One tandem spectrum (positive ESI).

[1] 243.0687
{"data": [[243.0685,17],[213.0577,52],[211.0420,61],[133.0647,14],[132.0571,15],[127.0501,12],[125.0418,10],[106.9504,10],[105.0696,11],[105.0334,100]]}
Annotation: Best ion formula, uncertain: C11H15O4S+. This ion alone may not settle the call. Estimated probability 0.69. Eluted at 197 s.
Annotated peaks: m/z 105.0334 C7H5O+; m/z 105.0696 C8H9+; m/z 125.0418 C7H9S+; m/z 132.0571 C9H8O+•; m/z 133.0647 C9H9O+; m/z 211.0420 C10H11O3S+ loss of CH4O; m/z 213.0577 C10H13O3S+ loss of CH2O; m/z 243.0685 C11H15O4S+ (precursor)

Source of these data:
Source: Tunicata
Instrument: Q Exactive
Preparation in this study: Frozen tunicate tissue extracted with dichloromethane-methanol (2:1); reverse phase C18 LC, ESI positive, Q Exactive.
Strain: Didemnum sp - Orange
Method: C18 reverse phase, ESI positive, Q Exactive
Extract: dichloromethane-methanol (2:1)
Material: tunicate tissue
Dataset: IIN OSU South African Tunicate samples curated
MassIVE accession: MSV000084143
